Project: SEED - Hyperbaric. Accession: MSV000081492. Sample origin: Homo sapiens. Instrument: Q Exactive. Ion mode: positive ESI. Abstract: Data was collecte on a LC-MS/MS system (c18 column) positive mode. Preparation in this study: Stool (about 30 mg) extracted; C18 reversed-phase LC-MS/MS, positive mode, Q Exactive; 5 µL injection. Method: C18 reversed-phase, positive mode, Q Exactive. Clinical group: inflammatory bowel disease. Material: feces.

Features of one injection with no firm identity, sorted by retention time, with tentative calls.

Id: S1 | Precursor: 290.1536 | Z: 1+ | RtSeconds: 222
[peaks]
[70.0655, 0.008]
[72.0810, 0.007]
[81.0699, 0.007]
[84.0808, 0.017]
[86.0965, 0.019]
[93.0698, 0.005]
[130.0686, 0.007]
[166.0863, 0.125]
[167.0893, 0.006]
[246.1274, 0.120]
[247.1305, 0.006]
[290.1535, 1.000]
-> Low-mass fragments fit 86.0965 C5H12N+, 84.0808 C5H10N+, 81.0699 C6H9+, 72.0810 C4H10N+, 70.0655 C4H8N+. Ranked ion formulas (unconfirmed): C12H24N3O3S+ (score 0.44, explains 95%).

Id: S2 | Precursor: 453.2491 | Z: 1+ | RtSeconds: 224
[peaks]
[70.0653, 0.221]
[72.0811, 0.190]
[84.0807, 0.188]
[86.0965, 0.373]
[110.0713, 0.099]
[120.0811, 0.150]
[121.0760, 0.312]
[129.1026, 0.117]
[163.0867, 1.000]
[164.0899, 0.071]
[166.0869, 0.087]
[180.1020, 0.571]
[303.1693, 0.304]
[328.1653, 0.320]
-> Likely formula C25H32N4O4 ([M+H]+, ion C25H33N4O4+). (p = 0.79).
Fragment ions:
- m/z 328.1653 C18H22N3O3+
- m/z 303.1693 C17H23N2O3+
- m/z 180.1020 C10H14NO2+
- m/z 166.0869 C9H12NO2+
- m/z 163.0867 C9H11N2O+
- m/z 129.1026 C6H13N2O+
- m/z 121.0760 C7H9N2+
- m/z 120.0811 C8H10N+
- m/z 110.0713 C5H8N3+
- m/z 86.0965 C5H12N+
- m/z 84.0807 C5H10N+
- m/z 72.0811 C4H10N+
- m/z 70.0653 C4H8N+

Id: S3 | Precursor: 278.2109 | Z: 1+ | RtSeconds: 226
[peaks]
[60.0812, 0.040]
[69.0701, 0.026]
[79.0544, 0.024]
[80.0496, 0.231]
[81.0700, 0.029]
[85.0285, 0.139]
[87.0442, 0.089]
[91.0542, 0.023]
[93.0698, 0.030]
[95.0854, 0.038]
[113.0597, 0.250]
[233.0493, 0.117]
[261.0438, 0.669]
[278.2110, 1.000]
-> Tentative composition C17H28NO2+.

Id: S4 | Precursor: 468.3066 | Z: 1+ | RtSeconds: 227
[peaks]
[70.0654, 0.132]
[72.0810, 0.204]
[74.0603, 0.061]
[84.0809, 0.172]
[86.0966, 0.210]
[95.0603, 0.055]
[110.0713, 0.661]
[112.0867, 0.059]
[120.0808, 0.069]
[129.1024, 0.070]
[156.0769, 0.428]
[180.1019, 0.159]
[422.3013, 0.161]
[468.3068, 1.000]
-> Likely formula C24H41N3O6 ([M+H]+, ion C24H42N3O6+). A better scan would help confirm this. (p = 0.82).
Fragment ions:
- m/z 468.3068 precursor
- m/z 422.3013 C23H40N3O4+ (CH2O2 lost)
- m/z 180.1019 C10H14NO2+
- m/z 156.0769 C6H10N3O2+
- m/z 129.1024 C6H13N2O+
- m/z 120.0808 C8H10N+
- m/z 112.0867 C5H10N3+
- m/z 110.0713 C5H8N3+
- m/z 95.0603 C5H7N2+
- m/z 86.0966 C5H12N+
- m/z 84.0809 C5H10N+
- m/z 74.0603 C3H8NO+
- m/z 72.0810 C4H10N+
- m/z 70.0654 C4H8N+

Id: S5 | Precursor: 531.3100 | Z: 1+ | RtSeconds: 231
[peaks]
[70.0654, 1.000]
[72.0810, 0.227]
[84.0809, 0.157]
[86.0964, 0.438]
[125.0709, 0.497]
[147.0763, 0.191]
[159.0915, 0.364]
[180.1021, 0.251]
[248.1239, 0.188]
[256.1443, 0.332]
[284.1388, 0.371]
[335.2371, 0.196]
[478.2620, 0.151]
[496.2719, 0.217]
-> Likely formula C26H43NO7S ([M+NH4]+, ion C26H47N2O7S+). Likely class: Steroids and steroid derivatives. (p = 0.84).
Fragment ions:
- m/z 496.2719 C26H42NO6S+ (H2O + NH3 lost)
- m/z 478.2620 C26H40NO5S+ (2 H2O + NH3 lost)
- m/z 248.1239 C15H20OS+•
- m/z 180.1021 C10H14NO2+
- m/z 159.0915 C10H11N2+
- m/z 147.0763 C5H11N2O3+
- m/z 125.0709 C6H9N2O+
- m/z 86.0964 C5H12N+
- m/z 84.0809 C5H10N+
- m/z 72.0810 C4H10N+
- m/z 70.0654 C4H8N+

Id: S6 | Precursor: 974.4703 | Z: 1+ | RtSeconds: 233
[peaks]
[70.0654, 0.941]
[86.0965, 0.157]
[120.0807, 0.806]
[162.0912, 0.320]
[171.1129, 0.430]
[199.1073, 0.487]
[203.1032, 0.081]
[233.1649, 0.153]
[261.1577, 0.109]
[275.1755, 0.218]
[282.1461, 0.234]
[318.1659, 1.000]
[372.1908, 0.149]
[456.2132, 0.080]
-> Low-mass fragments fit 171.1129 C8H15N2O2+, 120.0807 C8H10N+, 86.0965 C5H12N+, 70.0654 C4H8N+.

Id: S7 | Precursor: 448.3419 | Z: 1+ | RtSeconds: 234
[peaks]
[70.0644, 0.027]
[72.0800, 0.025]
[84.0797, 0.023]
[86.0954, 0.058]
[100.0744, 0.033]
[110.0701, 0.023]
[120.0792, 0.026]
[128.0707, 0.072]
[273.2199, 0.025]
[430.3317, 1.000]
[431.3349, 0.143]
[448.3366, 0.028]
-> Ion formula C27H46NO4+; adduct and structure open. Likely class: Steroids and steroid derivatives. A better scan would help confirm this. (p = 0.98).
Fragment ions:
- m/z 430.3317 C27H44NO3+ (H2O lost)
- m/z 128.0707 C6H10NO2+

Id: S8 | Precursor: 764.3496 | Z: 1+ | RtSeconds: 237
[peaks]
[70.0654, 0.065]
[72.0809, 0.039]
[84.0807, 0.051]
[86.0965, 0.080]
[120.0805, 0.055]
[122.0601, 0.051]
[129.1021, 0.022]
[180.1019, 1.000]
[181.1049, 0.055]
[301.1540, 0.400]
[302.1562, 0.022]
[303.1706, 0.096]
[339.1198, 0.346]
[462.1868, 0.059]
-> Low-mass fragments fit 122.0601 C7H8NO+, 120.0805 C8H10N+, 86.0965 C5H12N+, 84.0807 C5H10N+, 70.0654 C4H8N+.
